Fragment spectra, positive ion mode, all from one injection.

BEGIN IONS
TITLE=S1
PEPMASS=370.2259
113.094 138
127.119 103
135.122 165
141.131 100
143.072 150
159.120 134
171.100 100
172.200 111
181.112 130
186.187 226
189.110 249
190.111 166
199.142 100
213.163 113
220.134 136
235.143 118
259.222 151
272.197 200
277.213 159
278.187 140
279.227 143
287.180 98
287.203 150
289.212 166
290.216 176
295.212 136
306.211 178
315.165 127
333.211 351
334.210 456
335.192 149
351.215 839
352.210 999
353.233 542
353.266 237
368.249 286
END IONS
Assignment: Neutral losses: H2O + NH3 to 335.192, CH2O2 + H2O to 306.211. No confident formula. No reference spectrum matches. Retention time: 283 s.

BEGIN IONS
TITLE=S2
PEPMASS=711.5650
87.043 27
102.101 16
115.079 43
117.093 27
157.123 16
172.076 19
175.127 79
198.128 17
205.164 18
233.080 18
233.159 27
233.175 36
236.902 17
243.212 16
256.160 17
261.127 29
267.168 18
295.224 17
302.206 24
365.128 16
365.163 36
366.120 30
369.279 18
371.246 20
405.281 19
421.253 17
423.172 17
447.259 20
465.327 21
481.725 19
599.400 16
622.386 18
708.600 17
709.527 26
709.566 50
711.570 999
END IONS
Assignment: Low-mass fragments fit 102.101 C4H12N3+, 87.043 C4H7O2+. No confident formula. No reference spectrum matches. Retention time: 557 s.

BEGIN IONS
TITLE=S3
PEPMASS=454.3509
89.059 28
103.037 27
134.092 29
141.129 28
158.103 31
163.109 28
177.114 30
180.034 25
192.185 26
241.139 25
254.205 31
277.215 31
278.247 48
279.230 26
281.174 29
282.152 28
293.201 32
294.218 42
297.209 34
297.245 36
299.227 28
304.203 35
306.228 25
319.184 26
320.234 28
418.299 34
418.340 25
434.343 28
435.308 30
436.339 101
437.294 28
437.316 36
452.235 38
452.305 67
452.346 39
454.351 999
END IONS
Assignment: Neutral losses: H2O to 436.339, HF to 434.343. Low-mass fragments fit 141.129 C9H17O+, 89.059 C4H9O2+. Possible markers: 89.059 (polyethylene glycol unit). No confident formula. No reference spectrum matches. Retention time: 388 s.

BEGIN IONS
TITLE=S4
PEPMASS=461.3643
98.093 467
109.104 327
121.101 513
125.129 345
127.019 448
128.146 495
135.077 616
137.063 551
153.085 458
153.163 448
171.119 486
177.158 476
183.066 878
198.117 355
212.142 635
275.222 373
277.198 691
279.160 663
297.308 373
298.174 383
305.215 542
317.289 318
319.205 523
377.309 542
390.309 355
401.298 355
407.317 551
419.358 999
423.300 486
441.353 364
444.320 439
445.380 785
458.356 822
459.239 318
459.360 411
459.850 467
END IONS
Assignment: Neutral losses: C2H2O to 419.358. Low-mass fragments fit 153.163 C11H21+. No confident formula. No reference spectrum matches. Retention time: 514 s.

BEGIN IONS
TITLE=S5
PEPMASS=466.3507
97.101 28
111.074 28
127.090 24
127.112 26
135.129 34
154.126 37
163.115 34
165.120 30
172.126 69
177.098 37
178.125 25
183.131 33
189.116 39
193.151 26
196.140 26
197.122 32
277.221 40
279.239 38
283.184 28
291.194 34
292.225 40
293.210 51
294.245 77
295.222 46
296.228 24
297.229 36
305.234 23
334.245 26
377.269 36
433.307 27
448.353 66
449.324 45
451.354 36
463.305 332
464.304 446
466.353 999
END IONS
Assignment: Neutral losses: NH3 to 449.324. Low-mass fragments fit 97.101 C7H13+. No confident formula. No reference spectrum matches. Retention time: 387 s.

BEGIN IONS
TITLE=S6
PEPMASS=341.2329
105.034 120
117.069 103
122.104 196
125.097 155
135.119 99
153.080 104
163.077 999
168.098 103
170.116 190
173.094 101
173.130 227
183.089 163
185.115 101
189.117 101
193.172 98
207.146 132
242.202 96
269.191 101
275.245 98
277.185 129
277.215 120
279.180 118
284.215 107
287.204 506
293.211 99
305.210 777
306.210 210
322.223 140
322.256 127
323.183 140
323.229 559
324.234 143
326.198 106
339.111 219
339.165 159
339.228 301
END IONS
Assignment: Ion formula probably C19H33O5+. Much of the strong signal is not assigned to this ion. Retention time: 303 s.

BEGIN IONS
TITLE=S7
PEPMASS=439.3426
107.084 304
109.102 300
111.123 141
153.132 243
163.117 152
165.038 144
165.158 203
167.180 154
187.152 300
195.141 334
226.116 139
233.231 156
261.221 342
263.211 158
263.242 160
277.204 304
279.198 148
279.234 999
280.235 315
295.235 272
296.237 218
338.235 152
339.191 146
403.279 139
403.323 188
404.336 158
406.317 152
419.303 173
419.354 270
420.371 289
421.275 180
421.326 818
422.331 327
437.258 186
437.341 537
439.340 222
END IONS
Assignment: Neutral losses: 2 H2O to 403.323. Low-mass fragments fit 167.180 C12H23+, 109.102 C8H13+. No confident formula. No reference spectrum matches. Retention time: 442 s.

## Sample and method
Source: Homo sapiens
MS platform: maXis
Study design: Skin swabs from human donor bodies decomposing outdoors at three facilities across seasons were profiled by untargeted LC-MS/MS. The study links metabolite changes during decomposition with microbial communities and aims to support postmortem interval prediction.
Method: reverse phase C18, positive ESI, maXis II
Material: skin swab
Clinical group: deceased
Treatment: decomposition of donor body outdoors
Extract: 80% methanol
Data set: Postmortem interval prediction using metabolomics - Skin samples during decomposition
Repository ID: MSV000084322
